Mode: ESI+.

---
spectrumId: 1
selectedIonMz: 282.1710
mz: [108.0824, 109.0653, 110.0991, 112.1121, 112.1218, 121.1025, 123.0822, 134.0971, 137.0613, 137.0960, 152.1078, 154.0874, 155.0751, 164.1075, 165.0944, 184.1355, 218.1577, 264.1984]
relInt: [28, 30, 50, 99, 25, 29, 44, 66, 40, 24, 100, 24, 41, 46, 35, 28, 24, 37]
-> Tentative composition C15H24NO4+. It comes off at 3.7 min.

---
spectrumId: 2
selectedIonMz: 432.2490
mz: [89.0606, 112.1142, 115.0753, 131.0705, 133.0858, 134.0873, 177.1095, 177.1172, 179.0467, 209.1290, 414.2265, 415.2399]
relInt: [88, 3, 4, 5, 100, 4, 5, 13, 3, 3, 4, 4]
annotation: ["C4H9O2+", null, null, "C6H11O3+", "C6H13O3+", null, null, null, null, null, null, null]
-> Tentative composition C17H38NO11+. It comes off at 3.8 min.
Ranked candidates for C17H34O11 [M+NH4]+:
49% O=C(O)OCCOCCOCCOCCOCCOCCOCCOCCO
51% other

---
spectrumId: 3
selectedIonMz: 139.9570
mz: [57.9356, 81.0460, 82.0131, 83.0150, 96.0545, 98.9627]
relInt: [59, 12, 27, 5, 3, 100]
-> Likely inorganic or metal-containing ion. It comes off at 0.4 min.

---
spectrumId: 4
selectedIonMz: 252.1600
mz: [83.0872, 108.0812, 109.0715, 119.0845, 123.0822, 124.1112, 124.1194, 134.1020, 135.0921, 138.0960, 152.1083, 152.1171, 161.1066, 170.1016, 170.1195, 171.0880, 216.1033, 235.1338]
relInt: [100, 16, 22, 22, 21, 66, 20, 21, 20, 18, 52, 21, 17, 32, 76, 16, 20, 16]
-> Tentative composition C14H22NO3+. Much of the strong signal is not assigned to this ion. It comes off at 3.8 min.

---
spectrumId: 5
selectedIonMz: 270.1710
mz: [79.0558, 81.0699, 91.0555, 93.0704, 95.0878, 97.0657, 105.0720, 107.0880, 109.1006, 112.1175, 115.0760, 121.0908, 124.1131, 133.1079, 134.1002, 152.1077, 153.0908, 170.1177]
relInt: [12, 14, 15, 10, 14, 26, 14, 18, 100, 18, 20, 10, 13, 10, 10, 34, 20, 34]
annotation: ["C6H7+", "C6H9+", "C7H7+", "C7H9+", null, "C6H9O+", null, null, "C8H13+", null, "C6H11O2+", null, "C8H14N+", null, null, "C9H14NO+", "C9H13O2+", "C9H16NO2+"]
-> Tentative composition C14H24NO4+. It comes off at 3.9 min.

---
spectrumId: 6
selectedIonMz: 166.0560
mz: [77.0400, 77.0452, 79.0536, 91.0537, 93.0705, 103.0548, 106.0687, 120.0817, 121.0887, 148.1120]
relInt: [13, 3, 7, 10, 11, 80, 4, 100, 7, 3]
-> Tentative composition C5H12NO3S+. Much of the strong signal is not assigned to this ion. It comes off at 1.6 min.

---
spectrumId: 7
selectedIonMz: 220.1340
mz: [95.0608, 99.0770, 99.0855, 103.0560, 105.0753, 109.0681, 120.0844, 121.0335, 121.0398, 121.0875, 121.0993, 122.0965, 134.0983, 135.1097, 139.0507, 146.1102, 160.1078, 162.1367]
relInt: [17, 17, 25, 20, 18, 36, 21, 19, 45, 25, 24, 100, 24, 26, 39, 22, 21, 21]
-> Tentative composition C13H18NO2+. Much of the strong signal is not assigned to this ion. It comes off at 3.9 min.

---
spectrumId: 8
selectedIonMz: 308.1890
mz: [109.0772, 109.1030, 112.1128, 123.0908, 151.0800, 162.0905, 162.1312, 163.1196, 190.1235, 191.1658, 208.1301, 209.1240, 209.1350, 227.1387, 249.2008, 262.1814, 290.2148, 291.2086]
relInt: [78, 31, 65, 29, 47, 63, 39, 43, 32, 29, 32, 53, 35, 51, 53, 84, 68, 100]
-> Tentative composition C17H26NO4+. This scan alone may not settle the call. Much of the strong signal is not assigned to this ion. It comes off at 4.3 min.

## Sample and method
Source given for the study: cover crops
Study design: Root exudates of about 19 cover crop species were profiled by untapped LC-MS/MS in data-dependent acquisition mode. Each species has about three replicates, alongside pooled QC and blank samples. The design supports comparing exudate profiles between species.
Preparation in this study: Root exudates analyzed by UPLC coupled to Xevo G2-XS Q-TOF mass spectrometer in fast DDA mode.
Sample metadata: material: root exudate
Data set: CoverCrop RootExudates LCMS/MS DDA
Tags: cover crops
